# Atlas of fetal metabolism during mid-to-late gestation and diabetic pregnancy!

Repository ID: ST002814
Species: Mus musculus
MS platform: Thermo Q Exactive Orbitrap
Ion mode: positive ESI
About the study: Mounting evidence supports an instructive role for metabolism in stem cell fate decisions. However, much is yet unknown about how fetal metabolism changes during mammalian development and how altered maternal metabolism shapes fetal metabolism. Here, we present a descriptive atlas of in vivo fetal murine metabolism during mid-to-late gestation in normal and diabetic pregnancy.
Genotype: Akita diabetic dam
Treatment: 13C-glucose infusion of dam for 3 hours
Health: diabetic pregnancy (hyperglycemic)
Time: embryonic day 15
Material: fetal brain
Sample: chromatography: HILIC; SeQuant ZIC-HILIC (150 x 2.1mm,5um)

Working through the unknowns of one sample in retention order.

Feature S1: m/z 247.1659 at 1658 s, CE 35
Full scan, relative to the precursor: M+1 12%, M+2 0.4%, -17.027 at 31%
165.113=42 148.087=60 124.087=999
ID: Tentative composition C12H19N6+. Estimated probability 0.74.
Peaks:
124.087 = C6H10N3+ loss of C6H9N3
148.087 = C8H10N3+ loss of C4H9N3
165.113 = C8H13N4+ loss of C4H6N2

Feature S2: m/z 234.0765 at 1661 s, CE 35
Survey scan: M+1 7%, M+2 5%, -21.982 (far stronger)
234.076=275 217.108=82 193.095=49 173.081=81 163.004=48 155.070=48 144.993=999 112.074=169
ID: [M+Na]+ of C7H17NO4S; best candidate, uncertain: C[N+](C)(CCO)CCCS(=O)(=O)[O-]. Estimated probability 0.59.
Peaks:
112.074 = C4H11NNaO+ loss of C3H6O3S
144.993 = C3H6NaO3S+ loss of C4H11NO
163.004 = C3H8NaO4S+ loss of C4H9N
234.076 = precursor
Ranked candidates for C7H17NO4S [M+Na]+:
C[N+](C)(CCO)CCCS(=O)(=O)[O-], p=0.59
none of these, p=0.41

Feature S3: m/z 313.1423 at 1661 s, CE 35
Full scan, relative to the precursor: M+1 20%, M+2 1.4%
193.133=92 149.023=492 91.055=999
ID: [M+H]+ of C19H20O4; probably Benzyl butyl phthalate, CCCCOC(=O)c1ccccc1C(=O)OCc1ccccc1 or a near isomer. Estimated probability 0.86.
Peaks:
91.055 = C7H7+
149.023 = C8H5O3+ loss of C11H16O
Ranked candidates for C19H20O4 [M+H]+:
Benzyl butyl phthalate, CCCCOC(=O)c1ccccc1C(=O)OCc1ccccc1, p=0.86
none of these, p=0.14

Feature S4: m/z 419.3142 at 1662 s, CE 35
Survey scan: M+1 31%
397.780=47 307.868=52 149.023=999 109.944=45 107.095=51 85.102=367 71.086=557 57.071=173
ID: Candidate ion formulas, none certain: C26H43O4+ (score 0.81, explains 64%). If C26H43O4+: main product ions: 149.023 C8H5O3+, 85.102 C6H13+, 71.086 C5H11+, 57.071 C4H9+. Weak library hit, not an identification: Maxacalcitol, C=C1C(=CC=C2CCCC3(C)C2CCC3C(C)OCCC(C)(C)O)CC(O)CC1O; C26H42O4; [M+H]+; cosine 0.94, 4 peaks.

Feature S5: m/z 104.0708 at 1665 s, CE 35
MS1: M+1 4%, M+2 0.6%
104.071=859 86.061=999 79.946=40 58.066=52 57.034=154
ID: [M+H]+ of C4H9NO2; best candidate, uncertain: 3-aminoisobutanoic acid, CC(CN)C(=O)O. Estimated probability 0.62.
Peaks:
57.034 = C3H5O+ loss of CH5NO
58.066 = C3H8N+ loss of CH2O2
86.061 = C4H8NO+ loss of H2O
104.071 = precursor
Ranked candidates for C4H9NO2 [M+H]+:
3-aminoisobutanoic acid, CC(CN)C(=O)O, p=0.62
none of these, p=0.38

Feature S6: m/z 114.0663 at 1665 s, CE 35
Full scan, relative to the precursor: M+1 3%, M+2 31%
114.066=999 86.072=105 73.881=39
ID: Ion C4H8N3O+, likely [M+H]+ of C4H7N3O; structure open. This scan alone may not settle the call. Estimated probability 0.78.
Peaks:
86.072 = C3H8N3+ loss of CO
114.066 = precursor
Ranked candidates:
Creatinine, CN1CC(=O)NC1=N as [M+H]+, p=0.39
Creatine, CN(CC(=O)O)C(=N)N as [M+H-H2O]+, p=0.05
2-amino-3-methylimidazol-4-ol, Cn1c(O)cnc1N as [M+H]+, p=0.03
none of these, p=0.53

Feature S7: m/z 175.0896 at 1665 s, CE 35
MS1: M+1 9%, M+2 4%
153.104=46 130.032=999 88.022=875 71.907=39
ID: Ion C7H15N2OS+, likely [M+H]+ of C7H14N2OS; structure open. This scan alone may not settle the call. Estimated probability 0.83.
Peaks:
88.022 = C3H6NS+ loss of C4H9NO
130.032 = C5H8NOS+ loss of C2H7N
Ranked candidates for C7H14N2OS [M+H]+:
N,N-dimethylmorpholine-4-carbothioamide, CN(C)C(=S)N1CCOCC1, p=0.27
1,1,3-trimethyl-3-(2-oxopropyl)thiourea, CC(=O)CN(C)C(=S)N(C)C, p=0.04
none of these, p=0.69

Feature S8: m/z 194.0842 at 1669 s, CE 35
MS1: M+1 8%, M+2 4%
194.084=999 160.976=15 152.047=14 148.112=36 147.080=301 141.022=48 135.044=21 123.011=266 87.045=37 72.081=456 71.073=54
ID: Ion C7H16NO3S+, likely [M+H-H2O]+ of C7H17NO4S; structure open. This scan alone may not settle the call. Estimated probability 0.71.
Peaks:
72.081 = C4H10N+ loss of C3H6O3S
87.045 = C4H7O2+ loss of C3H9NOS
123.011 = C3H7O3S+ loss of C4H9N
194.084 = precursor
Ranked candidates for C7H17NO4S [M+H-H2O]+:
3-[2-hydroxypropyl(methyl)amino]propane-1-sulfonic acid, CC(O)CN(C)CCCS(=O)(=O)O, p=0.32
none of these, p=0.68

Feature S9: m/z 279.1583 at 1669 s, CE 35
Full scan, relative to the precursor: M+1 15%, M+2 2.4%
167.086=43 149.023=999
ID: Ion C16H23O4+, likely [M+H]+ of C16H22O4; structure open. Estimated probability 0.75.
Peaks:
149.023 = C8H5O3+ loss of C8H18O
167.086 = C13H11+ loss of C3H12O4
Ranked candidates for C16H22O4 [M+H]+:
Diisobutyl phthalate, CC(C)COC(=O)c1ccccc1C(=O)OCC(C)C, p=0.29
Dibutyl phthalate, CCCCOC(=O)c1ccccc1C(=O)OCCCC, p=0.07
Octyl hydrogen phthalate, CCCCCCCCOC(=O)c1ccccc1C(=O)O, p=0.04
none of these, p=0.60

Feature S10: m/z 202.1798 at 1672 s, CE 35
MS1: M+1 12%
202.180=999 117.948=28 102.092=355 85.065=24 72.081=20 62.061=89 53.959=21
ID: Likely 4-Hydroxy-1-(2-hydroxyethyl)-2,2,6,6-tetramethylpiperidine, CC1(C)CC(O)CC(C)(C)N1CCO (C11H23NO2, [M+H]+). Estimated probability 0.77.
Peaks:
62.061 = C2H8NO+ loss of C9H16O
72.081 = C4H10N+ loss of C7H14O2
85.065 = C5H9O+ loss of C6H15NO
102.092 = C5H12NO+ loss of C6H12O
202.180 = precursor
Ranked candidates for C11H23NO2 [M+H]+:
4-Hydroxy-1-(2-hydroxyethyl)-2,2,6,6-tetramethylpiperidine, CC1(C)CC(O)CC(C)(C)N1CCO, p=0.77
1-(2-hydroxyethyl)-2,2,5,6-tetramethylpiperidin-4-ol, CC1C(O)CC(C)(C)N(CCO)C1C, p=0.04
1-(2-hydroxyethyl)-2,2,5,5-tetramethylpiperidin-4-ol, CC1(C)CN(CCO)C(C)(C)CC1O, p=0.04
none of these, p=0.15

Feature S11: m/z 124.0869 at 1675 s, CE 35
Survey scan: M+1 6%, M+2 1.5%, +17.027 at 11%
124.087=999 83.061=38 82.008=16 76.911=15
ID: Tentative composition C6H10N3+. May be an in-source fragment. Estimated probability 0.90.
Peaks:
83.061 = C4H7N2+ loss of C2H3N
124.087 = precursor

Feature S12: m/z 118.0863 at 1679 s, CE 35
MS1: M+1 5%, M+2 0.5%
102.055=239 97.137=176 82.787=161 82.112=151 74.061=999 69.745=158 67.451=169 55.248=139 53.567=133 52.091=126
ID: The ion is C5H12NO2+. Estimated probability 0.99.
Peaks:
74.061 = C3H8NO+ loss of C2H4O
102.055 = C4H8NO2+ loss of CH4
